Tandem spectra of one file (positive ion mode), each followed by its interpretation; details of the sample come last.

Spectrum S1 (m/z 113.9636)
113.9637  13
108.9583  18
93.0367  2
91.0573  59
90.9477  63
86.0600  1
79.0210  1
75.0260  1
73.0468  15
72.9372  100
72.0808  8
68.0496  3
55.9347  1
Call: Probably not a sample metabolite as such: iron adduct ion, FeC2H4NO+. tR 6.7 min.

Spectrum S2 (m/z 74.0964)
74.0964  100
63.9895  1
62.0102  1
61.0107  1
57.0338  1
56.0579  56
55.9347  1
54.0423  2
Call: Ion formula C4H12N+; adduct and structure open. tR 6.5 min.

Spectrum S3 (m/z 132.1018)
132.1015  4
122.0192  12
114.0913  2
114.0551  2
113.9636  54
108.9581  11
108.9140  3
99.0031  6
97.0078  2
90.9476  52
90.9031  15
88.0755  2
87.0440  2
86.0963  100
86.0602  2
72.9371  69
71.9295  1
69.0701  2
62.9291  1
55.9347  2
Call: [M+H]+ of C6H13NO2; a weak lead is Leucine, CC(C)CC(N)C(=O)O or something close to it. Much of the strong signal is not assigned to this ion. tR 6.7 min.

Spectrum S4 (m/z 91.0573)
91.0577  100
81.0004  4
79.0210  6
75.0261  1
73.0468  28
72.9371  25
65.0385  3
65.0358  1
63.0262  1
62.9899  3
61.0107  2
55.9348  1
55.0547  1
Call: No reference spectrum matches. Formula: undetermined. Precursor loses H2O to 73.0468. tR 6.5 min.

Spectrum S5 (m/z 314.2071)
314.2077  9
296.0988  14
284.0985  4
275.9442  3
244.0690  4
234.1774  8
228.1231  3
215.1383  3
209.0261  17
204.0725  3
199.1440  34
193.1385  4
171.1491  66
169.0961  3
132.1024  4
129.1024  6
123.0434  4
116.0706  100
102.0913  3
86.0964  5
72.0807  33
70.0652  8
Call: [M+H]+ of C15H27N3O4; a weak lead is Val-Val-Pro, CC(C)C(N)C(=O)NC(C(=O)N1CCCC1C(=O)O)C(C)C or something close to it. Class: Carboxylic acids and derivatives. tR 8.0 min.
Chance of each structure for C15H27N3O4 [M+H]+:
  Val-Val-Pro, CC(C)C(N)C(=O)NC(C(=O)N1CCCC1C(=O)O)C(C)C: 58%
  not listed: 42%
Assigned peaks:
  70.0652 = C4H8N+
  72.0807 = C4H10N+
  86.0964 = C5H12N+
  116.0706 = C5H10NO2+
  123.0434 = C7H7O2+
  129.1024 = C6H13N2O+
  171.1491 = C9H19N2O+
  199.1440 = C10H19N2O2+
  314.2077 = C15H28N3O4+ (precursor)

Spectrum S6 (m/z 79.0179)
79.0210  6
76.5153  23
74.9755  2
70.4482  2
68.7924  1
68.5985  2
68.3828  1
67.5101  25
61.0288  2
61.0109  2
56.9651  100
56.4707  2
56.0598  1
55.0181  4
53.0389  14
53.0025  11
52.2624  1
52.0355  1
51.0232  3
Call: Ion formula C5H3O+; adduct and structure open. This ion alone may not settle the call. Much of the strong signal is not assigned to this ion. tR 6.5 min.

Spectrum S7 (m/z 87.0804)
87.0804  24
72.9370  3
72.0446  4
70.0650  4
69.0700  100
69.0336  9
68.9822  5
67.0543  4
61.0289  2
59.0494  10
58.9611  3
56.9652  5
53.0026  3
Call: C5H11O+; most likely C5H10O as [M+H]+. No structure assigned. Class: Organooxygen compounds. A better scan would help confirm this. tR 6.7 min.
Chance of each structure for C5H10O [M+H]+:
  Cyclopentanol, OC1CCCC1: 31%
  2-methyl-3-buten-2-ol, C=CC(C)(C)O: 5%
  not listed: 64%
Assigned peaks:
  59.0494 = C3H7O+
  69.0700 = C5H9+
  87.0804 = C5H11O+ (precursor)

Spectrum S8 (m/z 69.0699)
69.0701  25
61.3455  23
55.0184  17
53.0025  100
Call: Ion formula C5H9+; adduct and structure open. May be an in-source fragment. tR 8.2 min.

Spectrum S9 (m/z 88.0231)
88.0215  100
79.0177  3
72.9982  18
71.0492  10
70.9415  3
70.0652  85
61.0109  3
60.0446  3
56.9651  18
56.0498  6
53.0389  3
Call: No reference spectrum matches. Formula: undetermined. Low-mass fragments fit 56.0498 C3H6N+. tR 6.7 min.

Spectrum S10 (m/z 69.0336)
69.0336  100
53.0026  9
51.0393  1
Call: Best ion formula, uncertain: C4H5O+. A better scan would help confirm this. tR 6.6 min.
Chance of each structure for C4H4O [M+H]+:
  bicyclo[1.1.0]butan-2-one, O=C1C2CC12: 8%
  cyclobutadienol, OC1=CC=C1: 3%
  not listed: 89%
Assigned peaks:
  53.0026 = C3HO+
  69.0336 = C4H5O+ (precursor)

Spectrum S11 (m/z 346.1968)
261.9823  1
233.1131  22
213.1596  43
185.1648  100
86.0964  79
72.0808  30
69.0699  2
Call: C15H28N3O6+; most likely C15H27N3O6 as [M+H]+. No structure assigned. Class: Polypeptides. tR 7.5 min.
Chance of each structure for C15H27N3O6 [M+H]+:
  Leu-Val-Asp, CC(C)CC(N)C(=O)NC(C(=O)NC(CC(=O)O)C(=O)O)C(C)C: 30%
  Ile-Val-Asp, CCC(C)C(N)C(=O)NC(C(=O)NC(CC(=O)O)C(=O)O)C(C)C: 10%
  not listed: 60%
Assigned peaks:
  72.0808 = C4H10N+
  86.0964 = C5H12N+
  185.1648 = C10H21N2O+
  213.1596 = C11H21N2O2+
  233.1131 = C9H17N2O5+

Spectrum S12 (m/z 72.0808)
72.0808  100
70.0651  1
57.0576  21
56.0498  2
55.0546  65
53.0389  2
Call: Ion formula C4H10N+; adduct and structure open. tR 6.5 min.
Assigned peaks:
  55.0546 = C4H7+
  72.0808 = C4H10N+ (precursor)

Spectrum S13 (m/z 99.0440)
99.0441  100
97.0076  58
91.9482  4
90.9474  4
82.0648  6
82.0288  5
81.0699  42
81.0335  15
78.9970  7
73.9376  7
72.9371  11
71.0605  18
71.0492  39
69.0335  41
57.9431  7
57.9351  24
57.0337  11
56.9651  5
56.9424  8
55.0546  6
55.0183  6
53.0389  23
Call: Ion formula C5H7O2+; adduct and structure open. tR 6.6 min.

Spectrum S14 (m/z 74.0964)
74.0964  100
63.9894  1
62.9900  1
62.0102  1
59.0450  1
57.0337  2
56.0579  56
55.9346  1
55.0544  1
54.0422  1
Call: Ion formula C4H12N+; adduct and structure open. tR 6.6 min.

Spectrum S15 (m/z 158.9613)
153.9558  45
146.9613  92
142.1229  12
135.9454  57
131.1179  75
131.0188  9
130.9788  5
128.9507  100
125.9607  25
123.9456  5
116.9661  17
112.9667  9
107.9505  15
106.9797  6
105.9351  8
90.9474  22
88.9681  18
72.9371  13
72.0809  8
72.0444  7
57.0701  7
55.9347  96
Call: Reads as inorganic or metal-containing ion. tR 6.7 min.

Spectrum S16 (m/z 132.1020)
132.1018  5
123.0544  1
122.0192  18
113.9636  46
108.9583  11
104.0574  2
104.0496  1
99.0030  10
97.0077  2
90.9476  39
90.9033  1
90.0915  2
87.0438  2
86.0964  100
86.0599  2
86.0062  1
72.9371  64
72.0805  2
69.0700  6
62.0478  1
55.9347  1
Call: C6H14NO2+; most likely C6H13NO2 as [M+H]+. No structure assigned. Much of the strong signal is not assigned to this ion. tR 7.5 min.

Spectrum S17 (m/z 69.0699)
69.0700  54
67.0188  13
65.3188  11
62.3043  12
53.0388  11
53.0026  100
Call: Best ion formula, uncertain: C5H9+. tR 9.2 min.

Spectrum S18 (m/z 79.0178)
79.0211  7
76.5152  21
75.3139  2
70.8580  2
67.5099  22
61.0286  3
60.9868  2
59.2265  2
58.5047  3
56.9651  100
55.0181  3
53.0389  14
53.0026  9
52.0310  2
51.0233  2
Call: Ion formula C5H3O+; adduct and structure open. This ion alone may not settle the call. Much of the strong signal is not assigned to this ion. tR 6.7 min.

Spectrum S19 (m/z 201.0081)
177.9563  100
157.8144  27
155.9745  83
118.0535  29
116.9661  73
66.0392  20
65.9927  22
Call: Reads as inorganic or metal-containing ion. tR 6.7 min.

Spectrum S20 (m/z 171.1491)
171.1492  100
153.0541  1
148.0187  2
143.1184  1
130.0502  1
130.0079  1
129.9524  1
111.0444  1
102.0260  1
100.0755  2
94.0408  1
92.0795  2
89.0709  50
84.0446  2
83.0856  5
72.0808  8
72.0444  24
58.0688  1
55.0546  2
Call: C9H19N2O+; most likely C9H18N2O as [M+H]+. No structure assigned. tR 8.1 min.
Chance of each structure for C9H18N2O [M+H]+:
  3-Cyclohexyl-1,1-dimethylurea, CN(C)C(=O)NC1CCCCC1: 27%
  not listed: 73%
Assigned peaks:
  55.0546 = C4H7+
  72.0444 = C3H6NO+
  72.0808 = C4H10N+
  83.0856 = C6H11+
  89.0709 = C3H9N2O+
  171.1492 = C9H19N2O+ (precursor)

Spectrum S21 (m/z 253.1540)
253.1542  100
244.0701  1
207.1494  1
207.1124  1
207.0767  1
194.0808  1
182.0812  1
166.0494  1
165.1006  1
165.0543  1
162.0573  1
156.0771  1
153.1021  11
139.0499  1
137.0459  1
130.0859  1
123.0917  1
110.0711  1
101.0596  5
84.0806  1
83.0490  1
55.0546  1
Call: Best ion formula, uncertain: C13H21N2O3+. tR 7.4 min.
Assigned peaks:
  55.0546 = C4H7+
  83.0490 = C5H7O+
  84.0806 = C5H10N+
  101.0596 = C5H9O2+
  123.0917 = C7H11N2+
  130.0859 = C6H12NO2+
  139.0499 = C6H7N2O2+
  153.1021 = C8H13N2O+
  165.0543 = C9H9O3+
  166.0494 = C8H8NO3+
  182.0812 = C9H12NO3+
  194.0808 = C10H12NO3+
  207.1124 = C11H15N2O2+
  207.1494 = C12H19N2O+
  253.1542 = C13H21N2O3+ (precursor)

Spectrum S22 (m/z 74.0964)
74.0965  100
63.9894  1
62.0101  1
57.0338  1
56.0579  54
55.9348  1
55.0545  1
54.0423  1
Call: Ion formula C4H12N+; adduct and structure open. tR 6.7 min.

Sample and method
Source: Homo sapiens
Preparation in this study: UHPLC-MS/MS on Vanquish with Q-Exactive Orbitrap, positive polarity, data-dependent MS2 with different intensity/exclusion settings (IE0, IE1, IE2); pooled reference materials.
Extract: wet
Method: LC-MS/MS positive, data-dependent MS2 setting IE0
Treatment: vegan diet
Material: stool
Data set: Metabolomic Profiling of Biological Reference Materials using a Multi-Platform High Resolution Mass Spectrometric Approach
Keywords: Metabolomics, Biofluid
